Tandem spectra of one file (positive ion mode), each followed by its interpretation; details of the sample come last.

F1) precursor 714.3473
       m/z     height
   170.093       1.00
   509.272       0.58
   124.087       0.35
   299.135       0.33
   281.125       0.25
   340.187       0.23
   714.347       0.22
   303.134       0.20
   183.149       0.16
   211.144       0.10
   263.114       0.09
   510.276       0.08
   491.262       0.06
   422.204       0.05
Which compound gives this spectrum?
Low-mass fragments fit 170.093 C7H12N3O2+, 124.087 C6H10N3+. Eluted at 2.6 min.

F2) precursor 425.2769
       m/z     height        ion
   209.129       1.00 C11H17N2O2+
   305.150       0.30
   116.071       0.30 C5H10NO2+
   162.092       0.27 C10H12NO+
   181.134       0.26 C10H17N2O+
   153.139       0.25 C9H17N2+
   308.197       0.21 C16H26N3O3+
   229.108       0.14 C11H17O5+
   166.087       0.11 C9H12NO2+
   120.081       0.11
   326.122       0.10
   247.118       0.10
   341.152       0.09
   263.140       0.07 C14H19N2O3+
Identity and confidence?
Ion C21H37N4O5+, likely [M+H]+ of C21H36N4O5; structure open. Eluted at 2.6 min.

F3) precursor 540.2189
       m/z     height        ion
   263.139       1.00 C14H19N2O3+
   227.103       0.71 C10H15N2O4+
   255.098       0.37 C11H15N2O5+
   213.087       0.35 C9H13N2O4+
   420.177       0.33 C20H26N3O7+
   378.167       0.29 C18H24N3O6+
   120.081       0.28
   185.092       0.28 C8H13N2O3+
   301.119       0.28 C16H17N2O4+
   166.087       0.22 C9H12NO2+
   343.129       0.20 C18H19N2O5+
   456.177       0.16 C23H26N3O7+ (CH8O4 lost)
   263.103       0.13 C13H15N2O4+
   167.082       0.10 C8H11N2O2+
What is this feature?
Ion formula probably C24H34N3O11+. Eluted at 2.7 min.

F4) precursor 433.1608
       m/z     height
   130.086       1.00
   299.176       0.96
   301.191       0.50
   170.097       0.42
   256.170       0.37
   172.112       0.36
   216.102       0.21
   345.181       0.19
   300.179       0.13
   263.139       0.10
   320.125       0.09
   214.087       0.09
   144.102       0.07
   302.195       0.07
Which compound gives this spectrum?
Formula candidates: C21H25N2O8+ (93% of fragment height). Top candidate: [M+H]+ of C21H24N2O8. If C21H25N2O8+: fragments: 345.181 C19H25N2O4+, 301.191 C18H25N2O2+, 299.176 C18H23N2O2+, 263.139 C14H19N2O3+, 256.170 C17H22NO+, 216.102 C13H14NO2+, 214.087 C13H12NO2+, 172.112 C12H14N+, 170.097 C12H12N+, 144.102 C7H14NO2+, 130.086 C6H12NO2+. Eluted at 2.9 min.

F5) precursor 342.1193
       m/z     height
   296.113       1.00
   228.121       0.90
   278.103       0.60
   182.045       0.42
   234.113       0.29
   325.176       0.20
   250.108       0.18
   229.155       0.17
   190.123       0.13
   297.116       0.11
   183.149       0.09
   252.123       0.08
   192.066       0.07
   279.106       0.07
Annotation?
Precursor loses CH2O2 to 296.113, CH2O2 + H2O to 278.103. Eluted at 2.9 min.

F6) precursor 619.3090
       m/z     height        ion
   169.097       1.00 C8H13N2O2+
   120.081       0.98
   141.102       0.89 C7H13N2O+
   619.309       0.89 precursor
   431.193       0.70 C21H27N4O6+
   548.272       0.62 C26H38N5O8+ (C3H5NO lost)
   360.156       0.51 C18H22N3O5+
   213.124       0.43 C10H17N2O3+
   316.166       0.37 C17H22N3O3+
   245.128       0.30 C14H17N2O2+
   229.155       0.28 C11H21N2O3+
   217.134       0.28 C13H17N2O+
   451.218       0.26 C21H31N4O7+
   263.103       0.23 C13H15N2O4+
Identity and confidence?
Ion formula probably C29H43N6O9+. Eluted at 3.0 min.

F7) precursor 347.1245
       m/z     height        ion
   261.124       1.00 C14H17N2O3+ (C3H2O3 lost)
   287.103       0.92 C15H15N2O4+ (C2H4O2 lost)
   241.097       0.65 C14H13N2O2+
   305.114       0.60 C15H17N2O5+ (C2H2O lost)
   198.092       0.57 C13H12NO+
   259.108       0.53 C14H15N2O3+ (C3H4O3 lost)
   120.081       0.31
   244.097       0.23 C14H14NO3+
   112.063       0.22
   243.113       0.22 C14H15N2O2+
   215.118       0.21 C13H15N2O+
   213.102       0.18 C13H13N2O+
   166.087       0.18 C9H12NO2+
   226.087       0.14 C14H12NO2+
Which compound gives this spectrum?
Ion formula probably C17H19N2O6+. Eluted at 3.4 min.

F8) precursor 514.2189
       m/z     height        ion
   136.076       1.00 C8H10NO+
   369.145       0.37 C20H21N2O5+
   162.092       0.32 C10H12NO+
   325.155       0.31 C19H21N2O3+
   206.081       0.20 C11H12NO3+
   254.118       0.05 C16H16NO2+
   307.165       0.05 C16H23N2O4+
   370.149       0.05
   326.159       0.05
   137.079       0.05
   212.092       0.03
   160.076       0.02
   353.150       0.02
   107.049       0.02
Identity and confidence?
Ion formula probably C26H32N3O8+. Eluted at 3.5 min.

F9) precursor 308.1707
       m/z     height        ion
   157.050       1.00  C7H9O4+
   248.092       0.73
   151.084       0.46
   249.095       0.33
   189.076       0.32 C8H13O5+
   308.168       0.24 precursor
   196.094       0.22
   202.050       0.21
   113.964       0.20
   143.034       0.20  C6H7O4+
   203.091       0.14 C9H15O5+
   267.121       0.14
   266.103       0.14
   245.047       0.13
Which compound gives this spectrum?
Composition C13H26NO7+; not identified further. This scan alone may not settle the call. Eluted at 3.6 min.

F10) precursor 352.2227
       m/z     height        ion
   352.224       1.00 precursor
   308.234       0.17 C17H30N3O2+ (CO2 lost)
   239.139       0.05 C12H19N2O3+
   253.155       0.05 C13H21N2O3+ (C5H9NO lost)
   177.139       0.03 C11H17N2+
   191.155       0.03 C12H19N2+
   188.071       0.02 C11H10NO2+
   166.087       0.02 C9H12NO2+
   162.091       0.02 C10H12NO+
   223.144       0.02 C12H19N2O2+
   120.081       0.02
   123.081       0.01  C8H11O+
   309.236       0.01
   264.244       0.01 C16H30N3+ (C2O4 lost)
What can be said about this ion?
Ion formula probably C18H30N3O4+. Eluted at 3.8 min.

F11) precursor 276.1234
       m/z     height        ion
   216.102       1.00 C13H14NO2+ (C2H4O2 lost)
   244.097       0.11 C14H14NO3+ (CH4O lost)
   121.065       0.10   C8H9O+
   193.930       0.07
   217.106       0.07
   131.049       0.06   C9H7O+
   198.092       0.04 C13H12NO+ (C2H6O3 lost)
   211.941       0.04
   163.076       0.03
   188.107       0.03
   276.123       0.03 precursor
   146.060       0.02
   103.054       0.02
   113.964       0.01
Which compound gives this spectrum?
Ion C15H18NO4+, likely [M+H]+ of C15H17NO4; structure open. Class: Carboxylic acids and derivatives. Eluted at 4.0 min.
Candidates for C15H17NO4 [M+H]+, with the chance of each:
- COC(=O)C(Cc1ccccc1)N1C(=O)CC(C)C1=O (in silico): 0.18
- COC(=O)C1(C)CC(=O)C(Cc2ccccc2)NC1=O: 0.04
- methyl 2-(2,6-dioxopiperidin-1-yl)-3-phenylpropanoate, COC(=O)C(Cc1ccccc1)N1C(=O)CCCC1=O: 0.03
- none of these: 0.75

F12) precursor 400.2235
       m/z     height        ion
   400.224       1.00 precursor
   356.234       0.23 C21H30N3O2+ (CO2 lost)
   253.155       0.12 C13H21N2O3+
   191.154       0.05 C12H19N2+
   357.236       0.04
   128.107       0.04 C7H14NO+
   225.160       0.03 C12H21N2O2+
   241.191       0.03 C13H25N2O2+
   237.160       0.03 C13H21N2O2+
   150.103       0.02 C8H12N3+
   223.144       0.02 C12H19N2O2+
   194.093       0.02 C9H12N3O2+
   123.042       0.02
   123.081       0.02  C8H11O+
Annotation?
Ion C22H30N3O4+, likely [M+H]+ of C22H29N3O4; structure open. Eluted at 4.3 min.

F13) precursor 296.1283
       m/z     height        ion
   296.129       1.00 precursor
   268.134       0.49 C17H18NO2+ (CO lost)
   277.216       0.20
   237.111       0.10
   123.081       0.10  C8H11O+
   250.123       0.08 C17H16NO+ (CH2O2 lost)
   151.112       0.07
   123.042       0.07
   135.117       0.06
   149.133       0.06
   133.101       0.06  C10H13+
   121.101       0.06   C9H13+
   278.220       0.06
   222.128       0.05 C16H16N+ (C2H2O3 lost)
Annotation?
Ion formula probably C18H18NO3+. Eluted at 5.0 min.

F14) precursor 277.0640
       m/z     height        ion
   132.012       1.00 C4H6NO2S+
   249.069       0.86 C12H13N2O2S+ (CO lost)
   277.064       0.67 precursor
   213.923       0.41
   162.037       0.28  C9H8NS+
   157.050       0.14
   160.022       0.14  C9H6NS+
   118.065       0.13   C8H8N+
   131.073       0.12  C9H9N+•
   236.939       0.11
   259.054       0.11 C13H11N2O2S+ (H2O lost)
   160.007       0.10 C5H6NO3S+
   190.032       0.07 C10H8NOS+ (C3H5NO2 lost)
   114.001       0.07 C4H4NOS+
What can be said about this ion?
Ion C13H13N2O3S+, likely [M+H]+ of C13H12N2O3S; structure open. Eluted at 5.4 min.
Candidates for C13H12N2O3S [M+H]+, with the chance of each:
- O=C(O)C1CSC(c2c[nH]c3ccccc23)C(=O)N1 (in silico): 0.09
- O=C(O)C1CSC(=O)C(c2c[nH]c3ccccc23)N1 (in silico): 0.04
- none of these: 0.87

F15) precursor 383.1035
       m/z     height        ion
   383.104       1.00 precursor
   298.039       0.50 C13H11N2NaO3S+•
   301.085       0.30
   299.046       0.17 C13H12N2NaO3S+ (C5H8O lost)
   123.081       0.13  C8H11O+
   123.042       0.11 C5H8NaO2+
   137.058       0.07 C6H10NaO2+
   253.105       0.07 C17H17S+
   121.062       0.06 C6H10NaO+
   313.853       0.05
   183.063       0.05 C7H12NaO4+
   313.839       0.05
   313.825       0.05
   157.018       0.05
Which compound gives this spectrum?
Ion C18H20N2NaO4S+, likely [M+Na]+ of C18H20N2O4S; structure open. Another ion of the same compound would help confirm this. Eluted at 5.4 min.

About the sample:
Sample origin: Bacillus sp. OV752
Mass spectrometer: Q Exactive
Material: culture supernatant
Extract: methanol-water (1:1)
Method: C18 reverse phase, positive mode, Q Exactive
Medium: R2A
Strain: Bacillus sp. OV752
Project: Populus trees 153 microbial isolates
Keywords: Populus tree, Plant-microbiome
MassIVE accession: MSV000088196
